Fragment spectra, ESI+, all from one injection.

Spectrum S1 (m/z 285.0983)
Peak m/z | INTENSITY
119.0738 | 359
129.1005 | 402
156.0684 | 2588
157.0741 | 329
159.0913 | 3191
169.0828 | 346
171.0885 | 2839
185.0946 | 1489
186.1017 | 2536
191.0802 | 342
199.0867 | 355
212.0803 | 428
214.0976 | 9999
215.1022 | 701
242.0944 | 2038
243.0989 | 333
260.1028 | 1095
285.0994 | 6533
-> Tentative composition C14H13N4O3+. Estimated probability 0.69. Eluted at 144 s.
Assigned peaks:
  156.0684: C10H8N2+•
  159.0913: C10H11N2+ (C4H2N2O3 lost)
  185.0946: C11H11N3+•
  186.1017: C11H12N3+ (C3HNO3 lost)
  214.0976: C12H12N3O+ (C2HNO2 lost)
  285.0994: precursor

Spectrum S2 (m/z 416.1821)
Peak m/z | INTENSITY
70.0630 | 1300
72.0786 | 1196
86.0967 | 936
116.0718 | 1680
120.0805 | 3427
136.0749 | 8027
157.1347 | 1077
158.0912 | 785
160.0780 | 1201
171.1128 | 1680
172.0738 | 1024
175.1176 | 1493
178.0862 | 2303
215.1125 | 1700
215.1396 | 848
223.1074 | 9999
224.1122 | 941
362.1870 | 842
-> Ion C21H26N3O6+, likely [M+H]+ of C21H25N3O6; structure open. Estimated probability 0.80. Eluted at 177 s.
Assigned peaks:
  86.0967: C5H12N+
  120.0805: C8H10N+
  136.0749: C8H10NO+
  171.1128: C8H15N2O2+
  178.0862: C10H12NO2+
  215.1396: C10H19N2O3+
  223.1074: C11H15N2O3+ (C10H11NO3 lost)
Candidates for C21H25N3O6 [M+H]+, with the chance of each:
  Ser-Tyr-Phe, NC(CO)C(=O)NC(Cc1ccc(O)cc1)C(=O)NC(Cc1ccccc1)C(=O)O 0.30
  Ser-Phe-Tyr, NC(CO)C(=O)NC(Cc1ccccc1)C(=O)NC(Cc1ccc(O)cc1)C(=O)O 0.06
  Phe-Tyr-Ser, NC(Cc1ccccc1)C(=O)NC(Cc1ccc(O)cc1)C(=O)NC(CO)C(=O)O 0.06
  Tyr-Ser-Phe, NC(Cc1ccc(O)cc1)C(=O)NC(CO)C(=O)NC(Cc1ccccc1)C(=O)O 0.04
  NC(CO)C(=O)NC(Cc1cccc(O)c1)C(=O)NC(Cc1ccccc1)C(=O)O (in silico) 0.03
  something else 0.51

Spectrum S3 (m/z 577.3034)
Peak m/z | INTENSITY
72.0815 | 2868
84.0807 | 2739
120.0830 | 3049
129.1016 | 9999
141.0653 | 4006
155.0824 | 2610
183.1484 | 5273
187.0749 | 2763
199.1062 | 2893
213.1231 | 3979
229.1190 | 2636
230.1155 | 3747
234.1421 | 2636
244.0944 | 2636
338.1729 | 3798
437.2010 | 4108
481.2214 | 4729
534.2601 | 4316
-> Small ions: 141.0653 C6H9N2O2+, 84.0807 C5H10N+. No formula scored well. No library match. Eluted at 160 s.

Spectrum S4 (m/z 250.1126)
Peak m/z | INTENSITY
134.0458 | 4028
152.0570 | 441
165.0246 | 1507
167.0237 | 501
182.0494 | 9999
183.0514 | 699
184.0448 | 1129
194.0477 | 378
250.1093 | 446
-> Neutral losses: C5H8 to 182.0494. Small ions: 134.0458 C5H4N5+. Ranked ion formulas (unconfirmed): C11H16N5S+, score 0.21. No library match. Eluted at 266 s.

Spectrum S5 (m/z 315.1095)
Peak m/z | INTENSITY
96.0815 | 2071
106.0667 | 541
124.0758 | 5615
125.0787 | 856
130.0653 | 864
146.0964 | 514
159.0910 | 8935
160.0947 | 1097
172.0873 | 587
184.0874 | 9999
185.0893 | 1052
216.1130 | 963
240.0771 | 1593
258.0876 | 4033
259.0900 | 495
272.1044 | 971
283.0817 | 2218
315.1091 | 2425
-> Tentative composition C15H15N4O4+. Estimated probability 0.70. Eluted at 204 s.
Assigned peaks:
  96.0815: C6H10N+
  124.0758: C7H10NO+ (C8H5N3O3 lost)
  130.0653: C9H8N+ (C6H7N3O4 lost)
  146.0964: C10H12N+ (C5H3N3O4 lost)
  159.0910: C10H11N2+ (C5H4N2O4 lost)
  172.0873: C10H10N3+ (C5H5NO4 lost)
  184.0874: C11H10N3+ (C4H5NO4 lost)
  216.1130: C12H14N3O+ (C3HNO3 lost)
  240.0771: C13H10N3O2+ (C2H5NO2 lost)
  258.0876: C13H12N3O3+ (C2H3NO lost)
  283.0817: C14H11N4O3+ (CH4O lost)
  315.1091: precursor
Candidates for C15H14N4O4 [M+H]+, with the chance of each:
  COC(=O)Cn1c2nc(=O)[nH]c(=O)c-2nc2cc(C)c(C)cc21 (in silico) 0.11
  Cc1cc2nc3c(=O)n(CC(=O)O)c(=O)nc-3n(C)c2cc1C 0.03
  something else 0.86

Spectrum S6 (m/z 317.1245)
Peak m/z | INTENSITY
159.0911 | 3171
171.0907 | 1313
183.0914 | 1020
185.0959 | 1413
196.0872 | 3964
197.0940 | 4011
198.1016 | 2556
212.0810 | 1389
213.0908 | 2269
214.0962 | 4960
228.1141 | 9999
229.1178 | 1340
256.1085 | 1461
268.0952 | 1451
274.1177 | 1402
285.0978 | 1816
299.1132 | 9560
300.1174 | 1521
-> Ion C15H17N4O4+, likely [M+H]+ of C15H16N4O4; structure open. Estimated probability 0.97. Eluted at 194 s.
Assigned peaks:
  159.0911: C10H11N2+ (C5H6N2O4 lost)
  171.0907: C11H11N2+ (C4H6N2O4 lost)
  183.0914: C12H11N2+ (C3H6N2O4 lost)
  185.0959: C13H13O+ (C2H4N4O3 lost)
  196.0872: C12H10N3+ (C3H7NO4 lost)
  197.0940: C12H11N3+•
  198.1016: C12H12N3+ (C3H5NO4 lost)
  212.0810: C12H10N3O+ (C3H7NO3 lost)
  256.1085: C14H14N3O2+ (CH3NO2 lost)
  268.0952: C14H12N4O2+•
  274.1177: C14H16N3O3+ (HNCO lost)
  285.0978: C14H13N4O3+ (CH4O lost)
  299.1132: C15H15N4O3+ (H2O lost)

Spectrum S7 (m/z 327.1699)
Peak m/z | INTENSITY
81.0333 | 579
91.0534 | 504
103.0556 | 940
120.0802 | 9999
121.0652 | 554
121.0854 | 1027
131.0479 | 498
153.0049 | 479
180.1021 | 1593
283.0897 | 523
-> Likely COC(=O)C(Cc1ccccc1)NC(=O)C(N)Cc1ccccc1 or a close isomer (C19H22N2O3, [M+H]+). Class: Carboxylic acids and derivatives. Estimated probability 0.76. Eluted at 226 s.
Assigned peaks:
  81.0333: C5H5O+
  91.0534: C7H7+
  120.0802: C8H10N+
  121.0652: C8H9O+
  180.1021: C10H14NO2+ (C9H9NO lost)
Candidates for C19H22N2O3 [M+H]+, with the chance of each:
  COC(=O)C(Cc1ccccc1)NC(=O)C(N)Cc1ccccc1 0.76
  something else 0.24

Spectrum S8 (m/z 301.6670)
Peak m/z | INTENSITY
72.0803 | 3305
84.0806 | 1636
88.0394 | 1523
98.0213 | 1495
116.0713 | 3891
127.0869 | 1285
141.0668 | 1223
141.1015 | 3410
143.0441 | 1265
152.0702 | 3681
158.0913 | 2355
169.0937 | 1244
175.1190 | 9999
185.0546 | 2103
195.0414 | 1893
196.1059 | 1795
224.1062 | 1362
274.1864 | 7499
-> Small ions: 88.0394 C3H6NO2+, 84.0806 C5H10N+, 72.0803 C4H10N+. No formula scored well. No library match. Eluted at 25 s.

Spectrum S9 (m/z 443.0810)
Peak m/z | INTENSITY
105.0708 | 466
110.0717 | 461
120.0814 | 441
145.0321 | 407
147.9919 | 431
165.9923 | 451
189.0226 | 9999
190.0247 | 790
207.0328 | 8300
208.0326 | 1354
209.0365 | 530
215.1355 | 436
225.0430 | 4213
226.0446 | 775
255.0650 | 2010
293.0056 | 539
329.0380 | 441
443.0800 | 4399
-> Reads as siloxane background ion. Estimated probability 0.95. Eluted at 233 s.

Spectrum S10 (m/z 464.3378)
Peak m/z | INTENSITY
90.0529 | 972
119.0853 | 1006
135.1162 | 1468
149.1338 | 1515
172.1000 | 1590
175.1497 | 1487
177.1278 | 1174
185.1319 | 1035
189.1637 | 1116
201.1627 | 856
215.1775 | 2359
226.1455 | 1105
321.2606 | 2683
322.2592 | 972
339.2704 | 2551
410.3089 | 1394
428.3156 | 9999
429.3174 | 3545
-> Likely Ala-DCA, CC(NC(=O)CCC(C)C1CCC2C3CCC4CC(O)CCC4(C)C3CC(O)C12C)C(=O)O or a close isomer (C27H45NO5, [M+H]+). Eluted at 323 s.

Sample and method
Source: Acinonyx jubatus
Instrument: maXis
Health: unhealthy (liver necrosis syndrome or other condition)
Material: feces
Dataset: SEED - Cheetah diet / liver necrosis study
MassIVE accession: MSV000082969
